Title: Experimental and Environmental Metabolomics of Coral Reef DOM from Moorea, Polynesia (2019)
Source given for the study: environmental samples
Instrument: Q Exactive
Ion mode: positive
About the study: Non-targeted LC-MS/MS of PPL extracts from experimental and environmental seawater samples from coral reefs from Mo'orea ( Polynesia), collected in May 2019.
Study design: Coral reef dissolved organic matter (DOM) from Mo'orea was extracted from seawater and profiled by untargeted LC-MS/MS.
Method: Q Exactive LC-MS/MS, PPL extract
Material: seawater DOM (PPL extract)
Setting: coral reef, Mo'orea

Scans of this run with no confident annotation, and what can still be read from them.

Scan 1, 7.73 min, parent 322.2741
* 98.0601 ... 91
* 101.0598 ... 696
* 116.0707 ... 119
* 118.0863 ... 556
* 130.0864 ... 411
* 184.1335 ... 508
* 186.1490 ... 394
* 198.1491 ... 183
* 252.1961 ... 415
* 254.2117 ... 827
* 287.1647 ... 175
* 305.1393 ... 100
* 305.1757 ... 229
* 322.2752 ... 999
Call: Ion C20H36NO2+, likely [M+H]+ of C20H35NO2; structure open.
Annotated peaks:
  98.0601: C5H8NO+
  101.0598: C5H9O2+
  116.0707: C5H10NO2+
  118.0863: C5H12NO2+
  130.0864: C6H12NO2+ loss of C14H24
  184.1335: C10H18NO2+ loss of C10H18
  186.1490: C10H20NO2+ loss of C10H16
  198.1491: C11H20NO2+ loss of C9H16
  252.1961: C15H26NO2+ loss of C5H10
  254.2117: C15H28NO2+ loss of C5H8
  322.2752: C20H36NO2+ precursor

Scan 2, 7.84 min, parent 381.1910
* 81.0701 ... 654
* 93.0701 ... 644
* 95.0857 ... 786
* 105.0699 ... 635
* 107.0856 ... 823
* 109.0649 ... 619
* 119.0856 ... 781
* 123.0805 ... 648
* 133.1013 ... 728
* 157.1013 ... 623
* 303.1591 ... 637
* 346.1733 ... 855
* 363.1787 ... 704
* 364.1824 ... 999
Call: Ion C20H29O7+, likely [M+H]+ of C20H28O7; structure open.
Annotated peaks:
  81.0701: C6H9+
  93.0701: C7H9+
  95.0857: C7H11+
  105.0699: C8H9+
  107.0856: C8H11+
  109.0649: C7H9O+
  119.0856: C9H11+
  123.0805: C8H11O+
  133.1013: C10H13+
  157.1013: C12H13+
  303.1591: C18H23O4+ loss of C2H6O3

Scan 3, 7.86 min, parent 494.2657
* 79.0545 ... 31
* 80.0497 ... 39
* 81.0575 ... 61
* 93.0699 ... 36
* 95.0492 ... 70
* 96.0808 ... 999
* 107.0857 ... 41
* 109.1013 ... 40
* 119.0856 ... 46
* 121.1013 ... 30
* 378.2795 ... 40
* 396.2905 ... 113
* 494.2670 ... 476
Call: Formula candidates: C26H41NO6P+ (96% of fragment height); C28H36N3O5+ (93% of fragment height). If right, neutral C26H40NO6P, [M+H]+. Under C26H41NO6P+: fragment formulas: 396.2905 C26H38NO2+, 119.0856 C9H11+, 109.1013 C8H13+, 107.0857 C8H11+, 96.0808 C6H10N+, 95.0492 C6H7O+. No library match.

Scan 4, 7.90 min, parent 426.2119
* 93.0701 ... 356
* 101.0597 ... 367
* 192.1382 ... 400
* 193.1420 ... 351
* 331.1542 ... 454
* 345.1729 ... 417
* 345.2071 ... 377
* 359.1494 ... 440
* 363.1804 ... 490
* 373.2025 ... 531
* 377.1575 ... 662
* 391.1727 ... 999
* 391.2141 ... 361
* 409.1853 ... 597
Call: Ion formula C21H32NO8+; adduct and structure open.
Annotated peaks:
  93.0701: C7H9+
  101.0597: C5H9O2+
  192.1382: C12H18NO+
  331.1542: C19H23O5+ loss of C2H9NO3
  359.1494: C20H23O6+ loss of CH9NO2
  363.1804: C20H27O6+ loss of CH5NO2
  409.1853: C21H29O8+ loss of NH3

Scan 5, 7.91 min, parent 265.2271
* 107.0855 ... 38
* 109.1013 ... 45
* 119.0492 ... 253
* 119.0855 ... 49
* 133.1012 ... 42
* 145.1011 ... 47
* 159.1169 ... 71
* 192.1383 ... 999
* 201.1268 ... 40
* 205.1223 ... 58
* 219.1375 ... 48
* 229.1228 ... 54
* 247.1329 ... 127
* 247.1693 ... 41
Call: Tentative composition C16H29N2O+. This spectrum alone may not be enough to confirm it.
Annotated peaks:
  109.1013: C8H13+ loss of C8H16N2O
  119.0492: C8H7O+ loss of C8H22N2
  119.0855: C9H11+ loss of C7H18N2O
  133.1012: C10H13+ loss of C6H16N2O
  145.1011: C11H13+ loss of C5H16N2O
  192.1383: C12H18NO+ loss of C4H11N

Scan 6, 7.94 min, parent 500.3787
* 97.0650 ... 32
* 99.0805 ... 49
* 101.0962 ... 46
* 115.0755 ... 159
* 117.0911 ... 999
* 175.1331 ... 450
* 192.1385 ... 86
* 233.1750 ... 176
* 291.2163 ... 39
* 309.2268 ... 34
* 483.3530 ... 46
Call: Likely PPG (8), CC(O)COC(C)COC(C)COC(C)COC(C)COC(C)COC(C)COC(C)CO (C24H50O9, [M+NH4]+).
Possible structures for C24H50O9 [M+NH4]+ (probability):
  PPG (8), CC(O)COC(C)COC(C)COC(C)COC(C)COC(C)COC(C)COC(C)CO 76%
  OCCCOCCCOCCCOCCCOCCCOCCCOCCCOCCCO 5%
  CC(O)COC(C)COC(C)COC(C)COCC(C)OCC(C)OCC(C)OCC(C)O 4%
  something else 15%
Annotated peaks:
  99.0805: C6H11O+
  101.0962: C6H13O+
  115.0755: C6H11O2+
  117.0911: C6H13O2+
  175.1331: C9H19O3+
  192.1385: C12H18NO+
  233.1750: C12H25O4+
  483.3530: C24H51O9+ loss of NH3

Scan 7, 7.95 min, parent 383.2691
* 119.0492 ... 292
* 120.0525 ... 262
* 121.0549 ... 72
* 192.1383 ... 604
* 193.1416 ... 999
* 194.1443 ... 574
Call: Ion formula C24H35N2O2+; adduct and structure open. Much of the strong signal is not assigned to this ion.

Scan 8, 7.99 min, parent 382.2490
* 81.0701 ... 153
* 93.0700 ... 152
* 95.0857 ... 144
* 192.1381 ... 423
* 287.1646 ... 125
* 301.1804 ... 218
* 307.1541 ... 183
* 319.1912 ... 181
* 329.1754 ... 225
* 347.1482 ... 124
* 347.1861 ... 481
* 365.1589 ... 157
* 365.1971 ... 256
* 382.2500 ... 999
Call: Small ions: 95.0857 C7H11+, 93.0700 C7H9+, 81.0701 C6H9+. No formula scored well. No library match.

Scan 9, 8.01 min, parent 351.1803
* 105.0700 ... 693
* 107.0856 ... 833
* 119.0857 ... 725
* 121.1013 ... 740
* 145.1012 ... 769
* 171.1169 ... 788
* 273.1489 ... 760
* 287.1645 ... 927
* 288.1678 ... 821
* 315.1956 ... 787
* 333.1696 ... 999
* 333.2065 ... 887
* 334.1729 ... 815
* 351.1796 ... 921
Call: Ion C19H27O6+, likely [M+H]+ of C19H26O6; structure open.
Annotated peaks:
  105.0700: C8H9+
  107.0856: C8H11+
  119.0857: C9H11+
  121.1013: C9H13+
  145.1012: C11H13+
  171.1169: C13H15+ loss of C6H12O6
  273.1489: C17H21O3+ loss of C2H6O3
  287.1645: C18H23O3+ loss of CH2O2 + H2O
  333.1696: C19H25O5+ loss of H2O
  351.1796: C19H27O6+ precursor

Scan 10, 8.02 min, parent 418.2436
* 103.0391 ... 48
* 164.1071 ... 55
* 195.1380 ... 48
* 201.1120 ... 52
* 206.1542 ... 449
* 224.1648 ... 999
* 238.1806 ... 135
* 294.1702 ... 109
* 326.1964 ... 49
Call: Tentative composition C20H36NO8+.
Annotated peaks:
  103.0391: C4H7O3+
  164.1071: C10H14NO+
  195.1380: C12H19O2+
  201.1120: C10H17O4+
  206.1542: C13H20NO+
  224.1648: C13H22NO2+ loss of C7H14O6
  238.1806: C14H24NO2+ loss of C6H12O6
  326.1964: C17H28NO5+ loss of C3H8O3

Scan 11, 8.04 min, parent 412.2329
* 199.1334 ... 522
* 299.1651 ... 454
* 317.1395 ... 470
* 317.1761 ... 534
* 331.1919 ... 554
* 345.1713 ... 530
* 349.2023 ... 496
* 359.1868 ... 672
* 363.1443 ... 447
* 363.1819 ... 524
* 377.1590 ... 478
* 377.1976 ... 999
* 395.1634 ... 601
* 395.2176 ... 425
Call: Ion C21H34NO7+, likely [M+NH4]+ of C21H30O7; structure open.
Annotated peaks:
  199.1334: C11H19O3+
  299.1651: C19H23O3+ loss of C2H11NO4
  317.1395: C18H21O5+ loss of C3H13NO2
  317.1761: C19H25O4+ loss of C2H9NO3
  349.2023: C20H29O5+ loss of CH5NO2

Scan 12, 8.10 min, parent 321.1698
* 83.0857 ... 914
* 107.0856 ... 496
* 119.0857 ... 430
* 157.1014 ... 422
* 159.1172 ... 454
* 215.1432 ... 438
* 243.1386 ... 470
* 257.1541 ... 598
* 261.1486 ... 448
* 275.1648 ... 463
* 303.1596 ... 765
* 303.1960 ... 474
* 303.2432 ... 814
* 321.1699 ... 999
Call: Ion C18H25O5+, likely [M+H]+ of C18H24O5; structure open.
Annotated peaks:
  83.0857: C6H11+
  107.0856: C8H11+
  119.0857: C9H11+
  157.1014: C12H13+ loss of C6H12O5
  159.1172: C12H15+ loss of C6H10O5
  215.1432: C15H19O+ loss of C3H6O4
  243.1386: C16H19O2+ loss of C2H6O3
  257.1541: C17H21O2+ loss of CH2O2 + H2O
  261.1486: C16H21O3+ loss of C2H4O2
  275.1648: C17H23O3+ loss of CH2O2
  303.1596: C18H23O4+ loss of H2O
  321.1699: C18H25O5+ precursor

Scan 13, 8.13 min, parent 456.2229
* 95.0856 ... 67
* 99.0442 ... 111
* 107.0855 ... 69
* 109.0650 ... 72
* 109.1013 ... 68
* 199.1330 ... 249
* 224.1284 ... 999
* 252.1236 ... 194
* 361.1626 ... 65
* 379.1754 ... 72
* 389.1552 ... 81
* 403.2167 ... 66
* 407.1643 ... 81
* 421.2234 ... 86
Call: Tentative composition C22H34NO9+.
Annotated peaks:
  95.0856: C7H11+
  99.0442: C5H7O2+
  107.0855: C8H11+
  109.0650: C7H9O+
  109.1013: C8H13+
  199.1330: C11H19O3+
  224.1284: C12H18NO3+
  252.1236: C13H18NO4+
  379.1754: C20H27O7+ loss of C2H7NO2

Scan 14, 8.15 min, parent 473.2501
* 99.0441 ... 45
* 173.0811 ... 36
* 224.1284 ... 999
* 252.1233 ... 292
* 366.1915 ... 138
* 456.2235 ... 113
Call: Tentative composition C25H38NaO7+. This ion alone may not settle the call. Much of the strong signal is not assigned to this ion.

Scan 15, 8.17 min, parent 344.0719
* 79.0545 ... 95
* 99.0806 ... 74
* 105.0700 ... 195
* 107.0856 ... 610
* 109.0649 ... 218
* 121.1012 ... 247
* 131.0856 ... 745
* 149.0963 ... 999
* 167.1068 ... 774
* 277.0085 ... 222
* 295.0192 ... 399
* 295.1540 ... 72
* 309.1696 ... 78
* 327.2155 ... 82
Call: Small ions: 131.0856 C10H11+, 121.1012 C9H13+, 109.0649 C7H9O+, 107.0856 C8H11+, 105.0700 C8H9+, 99.0806 C6H11O+, 79.0545 C6H7+. Formula candidates: C15H19ClNO4S+ (88% of fragment height). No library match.
